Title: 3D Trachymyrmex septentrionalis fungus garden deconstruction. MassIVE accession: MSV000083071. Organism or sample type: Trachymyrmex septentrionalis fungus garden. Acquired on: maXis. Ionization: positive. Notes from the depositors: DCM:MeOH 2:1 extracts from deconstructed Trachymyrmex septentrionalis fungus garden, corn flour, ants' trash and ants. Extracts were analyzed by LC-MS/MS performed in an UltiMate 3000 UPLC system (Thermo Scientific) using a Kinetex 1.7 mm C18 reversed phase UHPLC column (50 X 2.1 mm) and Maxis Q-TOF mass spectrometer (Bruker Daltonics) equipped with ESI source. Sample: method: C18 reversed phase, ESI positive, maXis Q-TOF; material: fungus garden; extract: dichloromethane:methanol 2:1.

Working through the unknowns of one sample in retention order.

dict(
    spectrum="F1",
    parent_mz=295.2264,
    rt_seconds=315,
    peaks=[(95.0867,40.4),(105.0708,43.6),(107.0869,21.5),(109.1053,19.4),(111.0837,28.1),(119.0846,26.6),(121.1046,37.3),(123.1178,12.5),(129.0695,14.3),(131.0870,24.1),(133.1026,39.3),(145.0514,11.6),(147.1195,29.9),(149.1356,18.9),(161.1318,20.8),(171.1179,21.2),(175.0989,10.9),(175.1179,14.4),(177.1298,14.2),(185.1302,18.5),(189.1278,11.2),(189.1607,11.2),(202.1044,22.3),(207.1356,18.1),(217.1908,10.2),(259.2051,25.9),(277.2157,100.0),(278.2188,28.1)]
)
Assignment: The ion is C18H31O3+.

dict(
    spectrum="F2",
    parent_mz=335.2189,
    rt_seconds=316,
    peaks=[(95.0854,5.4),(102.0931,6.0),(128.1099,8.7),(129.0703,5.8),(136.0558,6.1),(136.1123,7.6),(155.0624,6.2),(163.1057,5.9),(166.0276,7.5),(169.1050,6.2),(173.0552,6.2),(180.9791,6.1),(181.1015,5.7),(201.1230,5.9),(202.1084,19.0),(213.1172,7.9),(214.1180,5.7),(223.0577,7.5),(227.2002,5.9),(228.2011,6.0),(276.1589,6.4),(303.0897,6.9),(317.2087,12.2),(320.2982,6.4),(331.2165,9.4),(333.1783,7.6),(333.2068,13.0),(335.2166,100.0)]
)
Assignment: Losses from the precursor: H2O to 317.2087. By mass alone: 136.1123 C9H14N+, 129.0703 C10H9+, 95.0854 C7H11+.

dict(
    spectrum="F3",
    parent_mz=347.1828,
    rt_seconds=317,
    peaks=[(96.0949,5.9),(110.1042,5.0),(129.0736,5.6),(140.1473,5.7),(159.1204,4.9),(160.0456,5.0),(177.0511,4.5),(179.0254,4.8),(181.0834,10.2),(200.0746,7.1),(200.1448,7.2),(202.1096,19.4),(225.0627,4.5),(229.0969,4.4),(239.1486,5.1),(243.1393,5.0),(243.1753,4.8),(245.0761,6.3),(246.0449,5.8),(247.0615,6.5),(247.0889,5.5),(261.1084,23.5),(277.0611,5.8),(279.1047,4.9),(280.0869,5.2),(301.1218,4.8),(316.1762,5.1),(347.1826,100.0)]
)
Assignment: Best ion formula, uncertain: C18H28NaO5+. Another ion of the same compound would help confirm this.

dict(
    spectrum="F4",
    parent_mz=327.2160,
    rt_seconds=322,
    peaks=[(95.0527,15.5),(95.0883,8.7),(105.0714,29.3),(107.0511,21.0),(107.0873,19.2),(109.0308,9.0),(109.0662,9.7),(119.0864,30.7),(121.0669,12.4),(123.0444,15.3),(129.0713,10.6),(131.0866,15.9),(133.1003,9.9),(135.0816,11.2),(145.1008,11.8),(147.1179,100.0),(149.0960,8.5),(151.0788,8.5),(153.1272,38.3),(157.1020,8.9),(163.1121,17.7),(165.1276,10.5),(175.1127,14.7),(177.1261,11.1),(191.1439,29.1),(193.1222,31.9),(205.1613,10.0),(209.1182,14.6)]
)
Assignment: Ion C18H31O5+, likely [M+H]+ of C18H30O5; structure open.
Peaks:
  105.0714: C8H9+
  109.0662: C7H9O+
  119.0864: C9H11+
  123.0444: C7H7O2+
  129.0713: C10H9+
  131.0866: C10H11+
  135.0816: C9H11O+
  145.1008: C11H13+
  147.1179: C11H15+
  149.0960: C10H13O+
  153.1272: C10H17O+
  157.1020: C12H13+
  163.1121: C11H15O+
  165.1276: C11H17O+
  175.1127: C12H15O+
  191.1439: C13H19O+
  193.1222: C12H17O2+
  209.1182: C12H17O3+

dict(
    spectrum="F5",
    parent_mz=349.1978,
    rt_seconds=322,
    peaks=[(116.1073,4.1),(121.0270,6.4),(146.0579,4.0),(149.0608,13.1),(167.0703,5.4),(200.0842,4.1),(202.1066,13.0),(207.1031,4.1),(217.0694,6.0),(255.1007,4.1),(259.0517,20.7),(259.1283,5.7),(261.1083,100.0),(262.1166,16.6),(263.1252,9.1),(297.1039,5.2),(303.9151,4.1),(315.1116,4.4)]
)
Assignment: Best ion formula, uncertain: C18H30NaO5+. Another ion of the same compound would help confirm this.

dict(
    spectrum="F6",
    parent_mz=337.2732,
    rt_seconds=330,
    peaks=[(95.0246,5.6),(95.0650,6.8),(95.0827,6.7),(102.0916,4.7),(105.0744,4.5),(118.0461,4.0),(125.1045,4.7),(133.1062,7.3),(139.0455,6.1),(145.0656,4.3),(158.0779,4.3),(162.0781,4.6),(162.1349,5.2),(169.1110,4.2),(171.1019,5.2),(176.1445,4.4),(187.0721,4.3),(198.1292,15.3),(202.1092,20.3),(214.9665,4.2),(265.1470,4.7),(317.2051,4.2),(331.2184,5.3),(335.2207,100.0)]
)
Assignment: Best ion formula, uncertain: C21H37O3+. A better scan would help confirm this. Some main peaks are unassigned, so the spectrum may be mixed.

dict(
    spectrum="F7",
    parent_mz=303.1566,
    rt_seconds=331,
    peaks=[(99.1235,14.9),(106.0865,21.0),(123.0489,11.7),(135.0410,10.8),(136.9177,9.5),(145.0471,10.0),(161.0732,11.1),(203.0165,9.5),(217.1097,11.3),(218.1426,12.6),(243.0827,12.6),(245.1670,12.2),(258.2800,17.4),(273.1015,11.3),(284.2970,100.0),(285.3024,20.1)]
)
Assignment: Best ion formula, uncertain: C14H19N6O2+. The call may need more than this one scan.

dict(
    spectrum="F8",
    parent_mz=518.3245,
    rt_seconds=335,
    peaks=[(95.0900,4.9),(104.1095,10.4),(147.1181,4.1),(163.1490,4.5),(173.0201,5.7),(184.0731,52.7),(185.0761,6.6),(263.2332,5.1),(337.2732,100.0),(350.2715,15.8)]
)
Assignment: A weak lead: LPC 18:3, C26H48NO7P, [M+H]+.
Peaks:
  147.1181: C11H15+
  163.1490: C12H19+
  184.0731: C5H15NO4P+
  337.2732: C21H37O3+
  350.2715: C21H36NO3+

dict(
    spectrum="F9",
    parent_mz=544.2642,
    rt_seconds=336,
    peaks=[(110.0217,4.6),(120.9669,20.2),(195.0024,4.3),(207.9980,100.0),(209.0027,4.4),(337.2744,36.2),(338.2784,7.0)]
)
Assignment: Likely the lipid LPS 18:2 (C24H44NO9P, [M+Na]+).
Peaks:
  110.0217: C3H5NNaO2+
  195.0024: C3H9NaO6P+
  207.9980: C3H8NNaO6P+

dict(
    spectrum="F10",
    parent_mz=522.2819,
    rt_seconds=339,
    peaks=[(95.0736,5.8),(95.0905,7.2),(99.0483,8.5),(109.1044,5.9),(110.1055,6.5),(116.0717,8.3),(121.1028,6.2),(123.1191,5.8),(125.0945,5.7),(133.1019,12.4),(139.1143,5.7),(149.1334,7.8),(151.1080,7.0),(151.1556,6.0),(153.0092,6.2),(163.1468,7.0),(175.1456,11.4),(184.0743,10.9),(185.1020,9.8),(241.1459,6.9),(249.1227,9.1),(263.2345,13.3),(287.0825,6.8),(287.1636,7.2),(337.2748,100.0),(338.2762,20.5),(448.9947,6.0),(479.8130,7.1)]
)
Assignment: Likely the lipid LPS 18:2 (C24H44NO9P, [M+H]+).
Peaks:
  116.0717: C5H10NO2+
  133.1019: C10H13+
  149.1334: C11H17+
  184.0743: C5H15NO4P+
  241.1459: C13H21O4+
  287.0825: C16H16O3P+
  337.2748: C21H37O3+

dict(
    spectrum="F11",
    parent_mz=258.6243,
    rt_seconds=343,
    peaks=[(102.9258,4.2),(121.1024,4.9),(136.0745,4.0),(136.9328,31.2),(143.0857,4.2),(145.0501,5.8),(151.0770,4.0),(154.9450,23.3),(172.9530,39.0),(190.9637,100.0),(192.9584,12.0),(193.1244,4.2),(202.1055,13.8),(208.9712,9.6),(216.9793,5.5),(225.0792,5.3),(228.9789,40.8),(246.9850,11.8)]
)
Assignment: Reads as inorganic or metal-containing ion.

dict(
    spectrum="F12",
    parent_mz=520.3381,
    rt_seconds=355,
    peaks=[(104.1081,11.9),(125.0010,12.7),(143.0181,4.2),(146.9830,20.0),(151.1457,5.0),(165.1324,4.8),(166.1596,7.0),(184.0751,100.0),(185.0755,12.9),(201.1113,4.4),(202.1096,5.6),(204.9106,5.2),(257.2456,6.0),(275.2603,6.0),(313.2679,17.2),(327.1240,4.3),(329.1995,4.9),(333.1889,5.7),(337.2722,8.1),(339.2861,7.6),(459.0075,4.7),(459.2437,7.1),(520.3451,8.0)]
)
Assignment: A weak lead: LPC 18:2, C26H50NO7P, [M+H]+. A better scan would help confirm this.
Peaks:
  104.1081: C5H14NO+
  125.0010: C2H6O4P+
  166.1596: C11H20N+
  275.2603: C16H35O3+
  520.3451: C26H51NO7P+ (precursor)

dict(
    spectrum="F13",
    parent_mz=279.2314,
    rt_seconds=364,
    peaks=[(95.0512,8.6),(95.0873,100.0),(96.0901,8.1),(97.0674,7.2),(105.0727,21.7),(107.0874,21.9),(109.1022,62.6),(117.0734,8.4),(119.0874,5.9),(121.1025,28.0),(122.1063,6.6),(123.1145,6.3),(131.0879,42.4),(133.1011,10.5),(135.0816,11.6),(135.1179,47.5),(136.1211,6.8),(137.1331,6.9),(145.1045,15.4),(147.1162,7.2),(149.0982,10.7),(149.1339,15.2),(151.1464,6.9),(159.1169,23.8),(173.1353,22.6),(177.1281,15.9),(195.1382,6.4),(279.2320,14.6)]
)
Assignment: The ion is C18H31O2+. A better scan would help confirm this. Some main peaks are unassigned, so the spectrum may be mixed.

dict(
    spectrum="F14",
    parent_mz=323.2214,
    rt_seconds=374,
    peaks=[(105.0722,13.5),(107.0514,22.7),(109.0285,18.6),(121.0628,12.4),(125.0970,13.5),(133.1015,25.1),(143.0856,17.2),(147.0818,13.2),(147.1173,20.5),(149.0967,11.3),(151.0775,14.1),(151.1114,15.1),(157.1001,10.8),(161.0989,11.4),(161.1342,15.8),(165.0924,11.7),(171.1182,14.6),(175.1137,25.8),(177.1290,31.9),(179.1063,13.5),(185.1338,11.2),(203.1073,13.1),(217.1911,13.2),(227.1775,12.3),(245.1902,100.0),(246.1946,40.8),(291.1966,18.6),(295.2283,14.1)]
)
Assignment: Ion C19H31O4+, likely [M+H]+ of C19H30O4; structure open.
Peaks:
  109.0285: C6H5O2+
  125.0970: C8H13O+
  133.1015: C10H13+
  143.0856: C11H11+
  147.0818: C10H11O+
  147.1173: C11H15+
  149.0967: C10H13O+
  151.1114: C10H15O+
  165.0924: C10H13O2+
  171.1182: C13H15+
  177.1290: C12H17O+
  179.1063: C11H15O2+
  245.1902: C17H25O+ loss of C2H6O3
  291.1966: C18H27O3+ loss of CH4O
  295.2283: C18H31O3+ loss of CO

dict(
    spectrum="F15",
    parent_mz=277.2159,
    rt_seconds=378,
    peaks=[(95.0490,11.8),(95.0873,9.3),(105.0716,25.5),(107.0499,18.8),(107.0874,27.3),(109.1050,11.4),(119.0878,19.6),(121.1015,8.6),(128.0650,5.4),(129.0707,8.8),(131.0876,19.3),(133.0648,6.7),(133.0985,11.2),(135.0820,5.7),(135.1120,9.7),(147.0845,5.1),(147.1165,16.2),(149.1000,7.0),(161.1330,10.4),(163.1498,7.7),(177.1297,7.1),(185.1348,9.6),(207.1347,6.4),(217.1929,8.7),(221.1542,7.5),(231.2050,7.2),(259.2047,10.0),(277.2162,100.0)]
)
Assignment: The ion is C18H29O2+. A better scan would help confirm this.

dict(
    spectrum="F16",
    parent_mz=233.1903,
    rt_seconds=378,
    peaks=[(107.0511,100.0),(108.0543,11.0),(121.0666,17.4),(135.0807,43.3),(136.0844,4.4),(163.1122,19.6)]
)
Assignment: Best ion formula, uncertain: C16H25O+. The call may need more than this one scan. Some main peaks are unassigned, so the spectrum may be mixed.

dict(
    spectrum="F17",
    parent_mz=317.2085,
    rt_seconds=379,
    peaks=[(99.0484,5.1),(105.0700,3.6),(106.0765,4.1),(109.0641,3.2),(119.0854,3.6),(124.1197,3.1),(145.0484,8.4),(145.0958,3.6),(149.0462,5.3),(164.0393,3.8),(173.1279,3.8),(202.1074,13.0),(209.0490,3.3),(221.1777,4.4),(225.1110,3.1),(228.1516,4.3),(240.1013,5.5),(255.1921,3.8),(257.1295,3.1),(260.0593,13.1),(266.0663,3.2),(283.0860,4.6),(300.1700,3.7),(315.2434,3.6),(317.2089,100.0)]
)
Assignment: The ion is C18H30NaO3+. Another ion of the same compound would help confirm this.

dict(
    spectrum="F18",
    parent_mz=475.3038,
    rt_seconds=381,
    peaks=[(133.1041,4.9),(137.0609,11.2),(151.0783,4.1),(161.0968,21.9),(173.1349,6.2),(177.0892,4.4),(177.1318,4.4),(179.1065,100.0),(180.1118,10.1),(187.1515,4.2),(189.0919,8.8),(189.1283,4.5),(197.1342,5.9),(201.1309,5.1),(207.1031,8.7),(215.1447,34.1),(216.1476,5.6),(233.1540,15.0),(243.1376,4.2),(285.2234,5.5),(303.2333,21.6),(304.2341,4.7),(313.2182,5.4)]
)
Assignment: Best ion formula, uncertain: C28H43O6+.
Peaks:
  137.0609: C8H9O2+
  161.0968: C11H13O+
  179.1065: C11H15O2+
  189.0919: C12H13O2+
  189.1283: C13H17O+
  197.1342: C15H17+
  207.1031: C12H15O3+
  215.1447: C15H19O+
  233.1540: C15H21O2+
  243.1376: C16H19O2+
  285.2234: C20H29O+
  303.2333: C20H31O2+
  313.2182: C21H29O2+

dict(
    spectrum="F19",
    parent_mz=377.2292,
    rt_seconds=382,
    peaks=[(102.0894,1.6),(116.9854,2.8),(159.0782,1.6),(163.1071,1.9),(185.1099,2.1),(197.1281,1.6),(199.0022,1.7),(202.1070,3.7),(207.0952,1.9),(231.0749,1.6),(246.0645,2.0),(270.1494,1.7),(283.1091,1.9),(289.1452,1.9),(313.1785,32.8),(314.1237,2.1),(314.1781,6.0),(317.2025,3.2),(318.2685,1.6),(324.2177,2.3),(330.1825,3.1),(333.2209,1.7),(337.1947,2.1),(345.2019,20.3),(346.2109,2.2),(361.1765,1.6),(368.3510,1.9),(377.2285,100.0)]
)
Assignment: Best ion formula, uncertain: C20H34NaO5+. A better scan would help confirm this.
Peaks:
  159.0782: C9H12NaO+
  377.2285: C20H34NaO5+ (precursor)
